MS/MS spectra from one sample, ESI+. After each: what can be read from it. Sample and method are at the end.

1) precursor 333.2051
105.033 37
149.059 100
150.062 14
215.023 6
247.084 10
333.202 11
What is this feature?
Tentative composition C20H29O4+. The call may need more than this one scan. (p = 0.68). It comes off at 356 s.
Chance of each structure for C20H28O4 [M+H]+: CC(C)(O)c1ccc2c(c1)C(O)CC1C(C)(C(=O)O)CCCC21C: 9%; CC12CCC3C(C(C(=O)O)C=C4CC(O)CCC43C)C1CCC2=O: 3%; other: 88%
Annotated peaks: 333.202: precursor; 149.059: C9H9O2+ (C11H20O2 lost); 105.033: C7H5O+

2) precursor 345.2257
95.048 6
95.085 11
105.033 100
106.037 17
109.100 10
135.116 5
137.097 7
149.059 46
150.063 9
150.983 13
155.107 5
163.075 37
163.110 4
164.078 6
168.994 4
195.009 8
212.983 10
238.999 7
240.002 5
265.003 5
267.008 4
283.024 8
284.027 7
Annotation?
Tentative composition C18H33O6+. Another ion of the same compound would help confirm this. (p = 0.63). It comes off at 360 s.
Annotated peaks: 163.075: C10H11O2+ (C8H22O4 lost); 149.059: C9H9O2+ (C9H24O4 lost); 135.116: C10H15+; 109.100: C8H13+; 105.033: C7H5O+; 95.085: C7H11+; 95.048: C6H7O+

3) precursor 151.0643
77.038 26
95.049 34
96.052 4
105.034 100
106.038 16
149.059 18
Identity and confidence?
Fragments with one fitting formula: 77.038 C6H5+. It comes off at 362 s.

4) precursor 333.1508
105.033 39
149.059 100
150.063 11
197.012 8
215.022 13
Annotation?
Tentative formulas, best first: C19H25O3S+ (51% of fragment height); C13H26NaO8+ (51% of fragment height). It comes off at 365 s.

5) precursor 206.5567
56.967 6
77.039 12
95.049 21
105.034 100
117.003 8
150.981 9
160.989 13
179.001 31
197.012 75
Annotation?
Not annotated. It comes off at 366 s.

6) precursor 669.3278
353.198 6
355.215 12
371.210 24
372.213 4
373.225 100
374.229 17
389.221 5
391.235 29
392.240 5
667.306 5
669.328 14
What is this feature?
Tentative formulas, best first: C41H46N2NaO5+ (94% of fragment height). It comes off at 369 s.

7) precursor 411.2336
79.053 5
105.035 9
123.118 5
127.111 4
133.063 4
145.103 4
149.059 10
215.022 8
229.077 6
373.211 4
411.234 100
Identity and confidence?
Ion formula C20H36NaO7+; adduct and structure open. Another ion of the same compound would help confirm this. It comes off at 371 s.

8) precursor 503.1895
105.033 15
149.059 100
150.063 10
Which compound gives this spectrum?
Ion C26H31O10+, likely [M+H]+ of C26H30O10; structure open. A better scan would help confirm this. (p = 0.73). It comes off at 373 s.
Chance of each structure for C26H30O10 [M+H]+: O=C(CCC(=O)OCCOCCOC(=O)c1ccccc1)OCCOCCOC(=O)c1ccccc1 (in silico): 11%; other: 89%
Annotated peaks: 149.059: C9H9O2+; 105.033: C7H5O+

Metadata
Organism: Homo sapiens
Acquired on: maXis
Preparation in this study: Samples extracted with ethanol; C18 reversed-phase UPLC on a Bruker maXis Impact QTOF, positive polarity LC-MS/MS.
Material: oral cavity swab
Clinical group: healthy late preterm infant
Method: C18 RP-UPLC maXis Impact positive mode
